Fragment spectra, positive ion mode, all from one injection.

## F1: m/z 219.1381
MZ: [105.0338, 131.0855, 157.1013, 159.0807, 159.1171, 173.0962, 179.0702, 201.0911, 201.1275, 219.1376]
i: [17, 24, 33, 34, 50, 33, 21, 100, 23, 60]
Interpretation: Composition C14H19O2+; not identified further. Confidence 1.00. RT = 429 s.
Peaks:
- m/z 219.1376 C14H19O2+ (precursor)
- m/z 201.1275 C14H17O+ (H2O lost)
- m/z 173.0962 C12H13O+ (C2H6O lost)
- m/z 159.1171 C12H15+ (C2H4O2 lost)
- m/z 159.0807 C11H11O+ (C3H8O lost)
- m/z 157.1013 C12H13+ (C2H6O2 lost)
- m/z 131.0855 C10H11+ (C4H8O2 lost)
- m/z 105.0338 C7H5O+

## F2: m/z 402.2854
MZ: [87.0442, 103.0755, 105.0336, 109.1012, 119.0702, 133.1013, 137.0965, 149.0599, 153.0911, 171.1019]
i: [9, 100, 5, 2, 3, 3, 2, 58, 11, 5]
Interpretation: Tentative composition C21H40NO6+. Confidence 0.56. RT = 598 s.
Peaks:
- m/z 171.1019 C9H15O3+
- m/z 153.0911 C9H13O2+
- m/z 149.0599 C9H9O2+
- m/z 105.0336 C7H5O+
- m/z 103.0755 C5H11O2+
- m/z 87.0442 C4H7O2+

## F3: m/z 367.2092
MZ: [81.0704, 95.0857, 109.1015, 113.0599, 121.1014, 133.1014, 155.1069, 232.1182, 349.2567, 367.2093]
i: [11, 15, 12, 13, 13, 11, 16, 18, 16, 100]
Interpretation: Ion C18H32NaO6+, likely [M+Na]+ of C18H32O6; structure open. Class: Fatty Acyls. Another ion of the same compound would help confirm this. Confidence 0.93. RT = 630 s.
Peaks:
- m/z 367.2093 C18H32NaO6+ (precursor)
- m/z 155.1069 C9H15O2+
- m/z 133.1014 C10H13+
- m/z 121.1014 C9H13+
- m/z 113.0599 C6H9O2+
- m/z 109.1015 C8H13+
- m/z 95.0857 C7H11+
- m/z 81.0704 C6H9+

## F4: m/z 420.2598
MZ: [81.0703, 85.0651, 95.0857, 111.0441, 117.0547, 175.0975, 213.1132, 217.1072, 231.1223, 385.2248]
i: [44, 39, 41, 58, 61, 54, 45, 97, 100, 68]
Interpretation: Tentative composition C20H38NO8+. Confidence 0.54. RT = 574 s.
Peaks:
- m/z 231.1223 C11H19O5+
- m/z 217.1072 C10H17O5+
- m/z 213.1132 C11H17O4+
- m/z 175.0975 C8H15O4+
- m/z 117.0547 C5H9O3+
- m/z 111.0441 C6H7O2+
- m/z 95.0857 C7H11+
- m/z 85.0651 C5H9O+
- m/z 81.0703 C6H9+

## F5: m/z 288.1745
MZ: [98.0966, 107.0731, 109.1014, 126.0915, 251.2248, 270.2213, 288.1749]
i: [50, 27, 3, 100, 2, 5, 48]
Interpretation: Formula candidates: C13H26N3O2S+ (81% of fragment height). Fragments with one fitting formula: 126.0915 C7H12NO+, 98.0966 C6H12N+. RT = 476 s

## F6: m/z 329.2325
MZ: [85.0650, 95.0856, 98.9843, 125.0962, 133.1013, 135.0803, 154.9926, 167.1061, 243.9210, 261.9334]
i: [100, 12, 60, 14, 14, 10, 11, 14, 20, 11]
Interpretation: Tentative composition C18H33O5+. Confidence 0.81. RT = 458 s.
Peaks:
- m/z 167.1061 C10H15O2+
- m/z 135.0803 C9H11O+
- m/z 133.1013 C10H13+
- m/z 125.0962 C8H13O+
- m/z 95.0856 C7H11+
- m/z 85.0650 C5H9O+

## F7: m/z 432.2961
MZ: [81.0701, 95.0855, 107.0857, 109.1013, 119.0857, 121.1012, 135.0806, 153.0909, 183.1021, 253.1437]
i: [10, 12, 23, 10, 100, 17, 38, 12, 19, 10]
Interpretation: Ion C22H42NO7+, likely [M+NH4]+ of C22H38O7; structure open. Confidence 0.72. RT = 604 s.
Peaks:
- m/z 183.1021 C10H15O3+
- m/z 153.0909 C9H13O2+
- m/z 135.0806 C9H11O+
- m/z 121.1012 C9H13+
- m/z 119.0857 C9H11+
- m/z 109.1013 C8H13+
- m/z 107.0857 C8H11+
- m/z 95.0855 C7H11+
- m/z 81.0701 C6H9+

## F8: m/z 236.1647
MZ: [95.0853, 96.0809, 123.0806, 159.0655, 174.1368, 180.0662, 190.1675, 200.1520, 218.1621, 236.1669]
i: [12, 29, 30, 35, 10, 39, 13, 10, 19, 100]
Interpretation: Fragments with one fitting formula: 123.0806 C8H11O+, 96.0809 C6H10N+, 95.0853 C7H11+. RT = 542 s

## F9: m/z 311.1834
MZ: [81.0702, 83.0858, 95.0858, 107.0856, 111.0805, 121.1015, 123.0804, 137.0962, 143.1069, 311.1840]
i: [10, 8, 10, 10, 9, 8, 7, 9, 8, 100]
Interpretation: Tentative composition C15H28NaO5+. Another ion of the same compound would help confirm this. Confidence 0.89. RT = 491 s.
Peaks:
- m/z 311.1840 C15H28NaO5+ (precursor)
- m/z 143.1069 C8H15O2+
- m/z 137.0962 C9H13O+
- m/z 123.0804 C8H11O+
- m/z 121.1015 C9H13+
- m/z 111.0805 C7H11O+
- m/z 107.0856 C8H11+
- m/z 95.0858 C7H11+
- m/z 83.0858 C6H11+
- m/z 81.0702 C6H9+

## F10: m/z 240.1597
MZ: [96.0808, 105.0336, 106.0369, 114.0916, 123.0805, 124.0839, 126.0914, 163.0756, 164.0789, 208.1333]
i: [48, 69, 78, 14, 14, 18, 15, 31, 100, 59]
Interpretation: Composition C13H22NO3+; not identified further. Confidence 0.99. RT = 438 s.
Peaks:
- m/z 208.1333 C12H18NO2+ (CH4O lost)
- m/z 163.0756 C10H11O2+ (C3H11NO lost)
- m/z 126.0914 C7H12NO+
- m/z 123.0805 C8H11O+
- m/z 114.0916 C6H12NO+
- m/z 105.0336 C7H5O+
- m/z 96.0808 C6H10N+

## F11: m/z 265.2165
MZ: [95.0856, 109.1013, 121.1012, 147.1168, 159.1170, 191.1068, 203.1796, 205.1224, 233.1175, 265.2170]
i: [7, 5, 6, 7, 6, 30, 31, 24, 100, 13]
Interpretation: Tentative composition C17H29O2+. Much of the strong signal is not assigned to this ion. RT = 622 s

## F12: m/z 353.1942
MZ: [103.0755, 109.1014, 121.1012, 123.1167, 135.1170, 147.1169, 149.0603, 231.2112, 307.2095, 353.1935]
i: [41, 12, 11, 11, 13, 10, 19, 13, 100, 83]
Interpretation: Fragments with one fitting formula: 147.1169 C11H15+, 135.1170 C10H15+, 123.1167 C9H15+, 121.1012 C9H13+, 109.1014 C8H13+, 103.0755 C5H11O2+. RT = 557 s

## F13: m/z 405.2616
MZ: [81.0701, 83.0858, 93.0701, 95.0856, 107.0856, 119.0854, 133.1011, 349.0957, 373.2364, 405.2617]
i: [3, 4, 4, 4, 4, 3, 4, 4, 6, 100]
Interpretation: Tentative composition C22H38NaO5+. Confidence 0.66. RT = 615 s.
Peaks:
- m/z 405.2617 C22H38NaO5+ (precursor)
- m/z 373.2364 C21H34NaO4+ (CH4O lost)
- m/z 133.1011 C10H13+
- m/z 119.0854 C9H11+
- m/z 107.0856 C8H11+
- m/z 95.0856 C7H11+
- m/z 93.0701 C7H9+
- m/z 83.0858 C6H11+
- m/z 81.0701 C6H9+

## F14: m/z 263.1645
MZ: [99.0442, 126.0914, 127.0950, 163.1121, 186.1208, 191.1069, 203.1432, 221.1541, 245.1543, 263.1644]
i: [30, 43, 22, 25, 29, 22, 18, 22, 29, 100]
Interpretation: Composition C16H23O3+; not identified further. Confidence 1.00. RT = 515 s.
Peaks:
- m/z 263.1644 C16H23O3+ (precursor)
- m/z 245.1543 C16H21O2+ (H2O lost)
- m/z 221.1541 C14H21O2+ (C2H2O lost)
- m/z 203.1432 C14H19O+ (C2H4O2 lost)
- m/z 191.1069 C12H15O2+ (C4H8O lost)
- m/z 163.1121 C11H15O+
- m/z 99.0442 C5H7O2+

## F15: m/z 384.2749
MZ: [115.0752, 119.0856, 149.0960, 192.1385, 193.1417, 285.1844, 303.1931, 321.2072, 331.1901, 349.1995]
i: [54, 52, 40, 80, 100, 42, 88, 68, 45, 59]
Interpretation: Tentative composition C21H38NO5+. Confidence 0.66. RT = 506 s.
Peaks:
- m/z 321.2072 C19H29O4+ (C2H9NO lost)
- m/z 285.1844 C19H25O2+ (C2H13NO3 lost)
- m/z 192.1385 C12H18NO+
- m/z 149.0960 C10H13O+
- m/z 119.0856 C9H11+
- m/z 115.0752 C6H11O2+

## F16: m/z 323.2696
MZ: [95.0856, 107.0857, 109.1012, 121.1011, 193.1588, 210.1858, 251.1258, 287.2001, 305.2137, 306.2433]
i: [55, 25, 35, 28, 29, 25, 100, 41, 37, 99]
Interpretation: Mass differences fit NH3 to 306.2433. Fragments with one fitting formula: 121.1011 C9H13+, 109.1012 C8H13+, 107.0857 C8H11+, 95.0856 C7H11+. RT = 569 s

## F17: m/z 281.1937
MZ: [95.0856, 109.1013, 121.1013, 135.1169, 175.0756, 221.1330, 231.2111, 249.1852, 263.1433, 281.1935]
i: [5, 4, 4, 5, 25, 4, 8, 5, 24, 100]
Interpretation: Fragments with one fitting formula: 135.1169 C10H15+, 121.1013 C9H13+, 109.1013 C8H13+, 95.0856 C7H11+. RT = 622 s

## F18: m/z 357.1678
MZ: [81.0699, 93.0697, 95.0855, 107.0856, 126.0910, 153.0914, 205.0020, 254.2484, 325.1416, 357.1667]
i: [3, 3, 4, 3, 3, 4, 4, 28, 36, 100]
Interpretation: Tentative composition C19H26NaO5+. Confidence 0.84. RT = 554 s.
Peaks:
- m/z 357.1667 C19H26NaO5+ (precursor)
- m/z 325.1416 C18H22NaO4+ (CH4O lost)
- m/z 153.0914 C9H13O2+
- m/z 107.0856 C8H11+
- m/z 95.0855 C7H11+
- m/z 93.0697 C7H9+
- m/z 81.0699 C6H9+

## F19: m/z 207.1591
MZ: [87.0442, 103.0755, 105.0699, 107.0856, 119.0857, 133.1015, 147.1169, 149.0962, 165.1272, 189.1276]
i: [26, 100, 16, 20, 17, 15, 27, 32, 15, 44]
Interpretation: Tentative composition C10H23O4+. Confidence 0.53. RT = 432 s.
Ranked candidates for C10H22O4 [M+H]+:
- 0.18 2-[2-[2-(2-methoxyethoxy)ethoxy]ethoxy]propane, COCCOCCOCCOC(C)C
- 0.82 other
Peaks:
- m/z 119.0857 C9H11+ (CH12O4 lost)
- m/z 107.0856 C8H11+
- m/z 105.0699 C8H9+
- m/z 103.0755 C5H11O2+
- m/z 87.0442 C4H7O2+

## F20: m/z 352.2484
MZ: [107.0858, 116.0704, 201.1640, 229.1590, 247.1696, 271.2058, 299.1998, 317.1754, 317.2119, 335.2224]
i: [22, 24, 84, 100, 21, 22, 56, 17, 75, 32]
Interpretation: Composition C20H34NO4+; not identified further. Confidence 0.99. RT = 545 s.
Peaks:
- m/z 335.2224 C20H31O4+ (NH3 lost)
- m/z 317.2119 C20H29O3+ (H2O + NH3 lost)
- m/z 271.2058 C19H27O+ (CH7NO3 lost)
- m/z 247.1696 C16H23O2+
- m/z 201.1640 C15H21+
- m/z 107.0858 C8H11+

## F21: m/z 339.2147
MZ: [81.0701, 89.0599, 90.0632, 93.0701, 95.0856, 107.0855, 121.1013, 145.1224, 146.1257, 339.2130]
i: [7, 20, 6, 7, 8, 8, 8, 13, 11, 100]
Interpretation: Tentatively 7-(10-hydroxydecoxy)-7-oxoheptanoic acid, O=C(O)CCCCCC(=O)OCCCCCCCCCCO or a related isomer (C17H32O5, [M+Na]+). Another ion of the same compound would help confirm this. Confidence 0.51. RT = 596 s.
Peaks:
- m/z 339.2130 C17H32NaO5+ (precursor)
- m/z 145.1224 C8H17O2+
- m/z 121.1013 C9H13+
- m/z 107.0855 C8H11+
- m/z 95.0856 C7H11+
- m/z 93.0701 C7H9+
- m/z 81.0701 C6H9+

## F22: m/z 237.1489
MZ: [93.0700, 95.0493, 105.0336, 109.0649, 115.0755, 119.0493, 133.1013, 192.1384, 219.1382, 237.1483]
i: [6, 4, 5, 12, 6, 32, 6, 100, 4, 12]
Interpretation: Ion C14H21O3+, likely [M+H]+ of C14H20O3; structure open. Much of the strong signal is not assigned to this ion. RT = 484 s

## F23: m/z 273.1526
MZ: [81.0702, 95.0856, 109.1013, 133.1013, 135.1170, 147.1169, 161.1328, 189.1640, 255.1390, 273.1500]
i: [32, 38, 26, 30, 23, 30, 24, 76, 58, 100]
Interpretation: Fragments with one fitting formula: 135.1170 C10H15+, 109.1013 C8H13+, 95.0856 C7H11+, 81.0702 C6H9+. RT = 508 s

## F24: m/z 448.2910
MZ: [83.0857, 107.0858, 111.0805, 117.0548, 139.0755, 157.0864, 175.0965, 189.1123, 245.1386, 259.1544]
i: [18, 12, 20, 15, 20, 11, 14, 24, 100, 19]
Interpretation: Tentative composition C22H42NO8+. Confidence 0.59. RT = 628 s.
Peaks:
- m/z 259.1544 C13H23O5+
- m/z 245.1386 C12H21O5+
- m/z 189.1123 C9H17O4+
- m/z 175.0965 C8H15O4+
- m/z 157.0864 C8H13O3+
- m/z 139.0755 C8H11O2+
- m/z 117.0548 C5H9O3+
- m/z 111.0805 C7H11O+
- m/z 107.0858 C8H11+
- m/z 83.0857 C6H11+

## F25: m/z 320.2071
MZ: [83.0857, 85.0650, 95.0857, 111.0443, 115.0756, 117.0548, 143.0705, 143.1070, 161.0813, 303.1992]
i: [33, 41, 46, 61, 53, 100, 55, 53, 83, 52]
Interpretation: Tentative composition C15H30NO6+. Confidence 0.81. RT = 580 s.
Ranked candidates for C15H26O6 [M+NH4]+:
- 0.13 ascr#3, CC(CCCCC=CC(=O)O)OC1OC(C)C(O)CC1O
- 0.87 other
Peaks:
- m/z 161.0813 C7H13O4+
- m/z 143.1070 C8H15O2+
- m/z 143.0705 C7H11O3+
- m/z 117.0548 C5H9O3+
- m/z 115.0756 C6H11O2+
- m/z 111.0443 C6H7O2+
- m/z 95.0857 C7H11+
- m/z 85.0650 C5H9O+
- m/z 83.0857 C6H11+

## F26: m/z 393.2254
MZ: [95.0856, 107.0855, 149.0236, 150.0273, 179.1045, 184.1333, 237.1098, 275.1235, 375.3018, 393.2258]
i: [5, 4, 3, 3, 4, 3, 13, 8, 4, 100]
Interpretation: Tentative composition C20H34NaO6+. Confidence 0.69. RT = 544 s.
Peaks:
- m/z 393.2258 C20H34NaO6+ (precursor)
- m/z 237.1098 C11H18NaO4+
- m/z 179.1045 C9H16NaO2+
- m/z 149.0236 C8H5O3+
- m/z 107.0855 C8H11+
- m/z 95.0856 C7H11+

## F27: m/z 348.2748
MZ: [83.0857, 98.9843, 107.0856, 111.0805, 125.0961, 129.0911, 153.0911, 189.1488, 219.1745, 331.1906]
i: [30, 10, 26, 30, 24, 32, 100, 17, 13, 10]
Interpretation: Tentative composition C18H38NO5+. Confidence 0.66. RT = 570 s.
Peaks:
- m/z 219.1745 C15H23O+
- m/z 189.1488 C10H21O3+
- m/z 153.0911 C9H13O2+
- m/z 129.0911 C7H13O2+
- m/z 125.0961 C8H13O+
- m/z 111.0805 C7H11O+
- m/z 107.0856 C8H11+
- m/z 83.0857 C6H11+

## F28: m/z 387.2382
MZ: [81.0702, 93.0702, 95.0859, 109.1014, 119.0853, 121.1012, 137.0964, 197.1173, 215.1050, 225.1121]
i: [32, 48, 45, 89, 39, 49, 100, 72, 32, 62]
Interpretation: Tentative composition C20H35O7+. Confidence 0.81. RT = 604 s.
Peaks:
- m/z 225.1121 C12H17O4+
- m/z 197.1173 C11H17O3+
- m/z 137.0964 C9H13O+
- m/z 121.1012 C9H13+
- m/z 119.0853 C9H11+
- m/z 109.1014 C8H13+
- m/z 95.0859 C7H11+
- m/z 93.0702 C7H9+
- m/z 81.0702 C6H9+

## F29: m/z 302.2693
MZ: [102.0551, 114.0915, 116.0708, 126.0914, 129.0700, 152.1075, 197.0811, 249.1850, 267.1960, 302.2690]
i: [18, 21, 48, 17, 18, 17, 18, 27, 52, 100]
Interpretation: Composition C17H36NO3+; not identified further. This scan alone may not settle the call. Confidence 0.96. RT = 560 s.
Peaks:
- m/z 302.2690 C17H36NO3+ (precursor)
- m/z 152.1075 C9H14NO+
- m/z 126.0914 C7H12NO+
- m/z 116.0708 C5H10NO2+
- m/z 114.0915 C6H12NO+
- m/z 102.0551 C4H8NO2+

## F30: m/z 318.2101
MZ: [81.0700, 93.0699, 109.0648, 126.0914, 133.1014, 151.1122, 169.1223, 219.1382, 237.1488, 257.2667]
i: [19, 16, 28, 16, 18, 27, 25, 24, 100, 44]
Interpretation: Fragments with one fitting formula: 169.1223 C10H17O2+, 126.0914 C7H12NO+, 109.0648 C7H9O+, 93.0699 C7H9+, 81.0700 C6H9+. RT = 508 s

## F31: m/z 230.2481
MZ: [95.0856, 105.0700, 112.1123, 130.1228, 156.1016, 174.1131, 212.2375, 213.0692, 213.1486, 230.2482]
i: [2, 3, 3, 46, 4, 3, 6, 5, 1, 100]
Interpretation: Ion C14H32NO+, likely [M+H]+ of C14H31NO; structure open. Confidence 0.90. RT = 513 s.
Peaks:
- m/z 230.2482 C14H32NO+ (precursor)
- m/z 212.2375 C14H30N+ (H2O lost)
- m/z 130.1228 C7H16NO+
- m/z 112.1123 C7H14N+
- m/z 95.0856 C7H11+

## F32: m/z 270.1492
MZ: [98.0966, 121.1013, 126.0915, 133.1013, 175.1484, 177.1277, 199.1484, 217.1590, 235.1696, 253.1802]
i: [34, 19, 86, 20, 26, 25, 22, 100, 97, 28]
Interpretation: Fragments with one fitting formula: 133.1013 C10H13+, 126.0915 C7H12NO+, 121.1013 C9H13+, 98.0966 C6H12N+. RT = 537 s

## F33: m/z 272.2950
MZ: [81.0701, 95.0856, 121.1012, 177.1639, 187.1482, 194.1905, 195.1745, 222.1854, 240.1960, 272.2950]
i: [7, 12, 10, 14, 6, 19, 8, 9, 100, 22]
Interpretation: Not annotated. RT = 582 s

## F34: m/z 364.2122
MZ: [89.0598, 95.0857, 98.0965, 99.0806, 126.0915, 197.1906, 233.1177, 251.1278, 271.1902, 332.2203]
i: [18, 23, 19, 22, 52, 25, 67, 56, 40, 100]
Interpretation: Composition C20H30NO5+; not identified further. Confidence 0.96. RT = 588 s.
Peaks:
- m/z 271.1902 C15H27O4+ (C5H3NO lost)
- m/z 251.1278 C14H19O4+
- m/z 233.1177 C14H17O3+
- m/z 197.1906 C13H25O+
- m/z 99.0806 C6H11O+
- m/z 95.0857 C7H11+

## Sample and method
Source given for the study: environmental samples
Instrument: Q Exactive
Material: reef water dissolved organic matter
Setting: coral reef
Study: Moorea2021 Diel PearlJam Recharge
